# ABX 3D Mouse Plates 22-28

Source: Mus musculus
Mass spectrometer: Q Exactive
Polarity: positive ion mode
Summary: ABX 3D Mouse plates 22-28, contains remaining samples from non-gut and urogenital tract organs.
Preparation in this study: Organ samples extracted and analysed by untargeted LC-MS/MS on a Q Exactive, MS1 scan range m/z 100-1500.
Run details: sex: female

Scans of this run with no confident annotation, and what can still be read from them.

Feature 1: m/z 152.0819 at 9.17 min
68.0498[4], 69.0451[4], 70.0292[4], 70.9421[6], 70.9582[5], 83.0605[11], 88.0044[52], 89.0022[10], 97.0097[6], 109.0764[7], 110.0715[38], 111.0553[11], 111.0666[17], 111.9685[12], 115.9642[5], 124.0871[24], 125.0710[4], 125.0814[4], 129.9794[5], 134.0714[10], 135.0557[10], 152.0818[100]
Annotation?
Tentative composition C7H10N3O+.

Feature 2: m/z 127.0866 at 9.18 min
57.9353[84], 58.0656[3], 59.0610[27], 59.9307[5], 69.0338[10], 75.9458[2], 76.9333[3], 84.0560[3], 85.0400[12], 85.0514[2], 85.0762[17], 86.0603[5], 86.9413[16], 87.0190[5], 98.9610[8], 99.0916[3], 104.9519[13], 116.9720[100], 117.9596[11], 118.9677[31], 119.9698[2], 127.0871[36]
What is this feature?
Likely formula C6H10N2O ([M+H]+, ion C6H11N2O+).

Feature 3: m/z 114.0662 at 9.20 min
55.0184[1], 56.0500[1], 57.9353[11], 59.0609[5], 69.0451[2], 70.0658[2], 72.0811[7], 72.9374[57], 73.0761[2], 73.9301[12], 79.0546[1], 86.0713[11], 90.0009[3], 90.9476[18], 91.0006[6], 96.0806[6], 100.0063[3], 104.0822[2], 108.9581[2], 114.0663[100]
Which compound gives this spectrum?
Composition C4H8N3O+; not identified further.

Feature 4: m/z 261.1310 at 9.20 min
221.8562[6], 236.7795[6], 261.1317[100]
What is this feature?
Tentative composition C10H22NaO6+. Another ion of the same compound would help confirm this.

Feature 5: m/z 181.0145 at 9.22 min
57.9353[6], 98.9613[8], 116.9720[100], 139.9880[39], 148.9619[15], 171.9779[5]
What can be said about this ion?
Likely inorganic or metal-containing ion. Confidence 0.80.

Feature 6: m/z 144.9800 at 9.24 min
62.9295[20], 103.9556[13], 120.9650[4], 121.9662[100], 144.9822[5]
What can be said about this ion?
Likely inorganic or metal-containing ion. This scan alone may not settle the call. Confidence 0.78.

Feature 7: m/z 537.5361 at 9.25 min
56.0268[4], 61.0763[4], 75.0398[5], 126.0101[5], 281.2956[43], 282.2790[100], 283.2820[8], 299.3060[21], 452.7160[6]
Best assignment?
Tentatively N-[2-(hexadecanoylamino)ethyl]hexadecanamide, CCCCCCCCCCCCCCCC(=O)NCCNC(=O)CCCCCCCCCCCCCCC or a related isomer (C34H68N2O2, [M+H]+). Likely class: Fatty Acyls. Confidence 0.67.
Candidates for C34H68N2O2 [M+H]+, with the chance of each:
  N-[2-(hexadecanoylamino)ethyl]hexadecanamide, CCCCCCCCCCCCCCCC(=O)NCCNC(=O)CCCCCCCCCCCCCCC: 67%
  something else: 33%
Annotated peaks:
  61.0763 = C2H9N2+
  281.2956 = C18H37N2+
  282.2790 = C18H36NO+
  299.3060 = C18H39N2O+

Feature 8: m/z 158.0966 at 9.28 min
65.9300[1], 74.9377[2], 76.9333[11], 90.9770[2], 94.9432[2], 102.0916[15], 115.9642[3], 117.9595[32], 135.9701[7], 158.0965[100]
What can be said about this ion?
Likely inorganic or metal-containing ion. Confidence 0.80.

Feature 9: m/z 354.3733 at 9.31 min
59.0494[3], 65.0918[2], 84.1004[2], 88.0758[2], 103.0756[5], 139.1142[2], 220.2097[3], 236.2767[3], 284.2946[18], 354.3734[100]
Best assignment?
Tentatively N-(3-methylbutyl)octadecanamide, CCCCCCCCCCCCCCCCCC(=O)NCCC(C)C or a related isomer (C23H47NO, [M+H]+). Confidence 0.50.
Candidates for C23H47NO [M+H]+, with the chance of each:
  N-(3-methylbutyl)octadecanamide, CCCCCCCCCCCCCCCCCC(=O)NCCC(C)C: 11%
  CCCCCCCCCCCCCCCCCC(=O)NCC(C)CC (in silico): 4%
  something else: 85%
Annotated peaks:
  59.0494 = C3H7O+
  88.0758 = C4H10NO+
  284.2946 = C18H38NO+ loss of C5H10
  354.3734 = C23H48NO+ (precursor)

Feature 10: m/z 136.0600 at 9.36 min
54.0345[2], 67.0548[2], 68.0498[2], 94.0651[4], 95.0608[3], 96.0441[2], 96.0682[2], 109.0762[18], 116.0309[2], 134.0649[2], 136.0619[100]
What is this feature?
Small ions: 68.0498 C4H6N+, 67.0548 C5H7+.

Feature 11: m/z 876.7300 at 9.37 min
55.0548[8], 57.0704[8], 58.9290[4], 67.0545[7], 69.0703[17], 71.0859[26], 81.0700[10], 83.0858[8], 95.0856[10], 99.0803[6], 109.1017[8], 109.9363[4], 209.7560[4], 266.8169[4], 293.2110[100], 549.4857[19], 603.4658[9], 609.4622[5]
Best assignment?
Tentative composition C53H98NO8+.
Annotated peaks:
  55.0548 = C4H7+
  57.0704 = C4H9+
  67.0545 = C5H7+
  69.0703 = C5H9+
  71.0859 = C5H11+
  81.0700 = C6H9+
  83.0858 = C6H11+
  95.0856 = C7H11+
  99.0803 = C6H11O+
  109.1017 = C8H13+
  293.2110 = C18H29O3+

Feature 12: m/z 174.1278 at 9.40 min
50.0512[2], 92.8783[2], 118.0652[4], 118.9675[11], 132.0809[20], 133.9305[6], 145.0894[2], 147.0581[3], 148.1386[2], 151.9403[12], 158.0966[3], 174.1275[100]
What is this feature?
Composition C12H16N+; not identified further.

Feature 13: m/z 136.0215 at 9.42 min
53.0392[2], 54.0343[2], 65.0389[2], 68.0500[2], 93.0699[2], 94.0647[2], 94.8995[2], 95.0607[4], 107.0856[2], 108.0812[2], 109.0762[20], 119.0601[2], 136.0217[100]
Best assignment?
No confident match or formula.

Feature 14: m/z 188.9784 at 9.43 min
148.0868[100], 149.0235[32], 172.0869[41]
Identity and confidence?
Likely inorganic or metal-containing ion. This scan alone may not settle the call. Confidence 0.70.

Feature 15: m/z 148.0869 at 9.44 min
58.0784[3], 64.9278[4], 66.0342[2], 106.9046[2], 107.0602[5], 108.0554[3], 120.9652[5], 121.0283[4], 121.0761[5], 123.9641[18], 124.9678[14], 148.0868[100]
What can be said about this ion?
Likely formula C8H9N3 ([M+H]+, ion C8H10N3+).
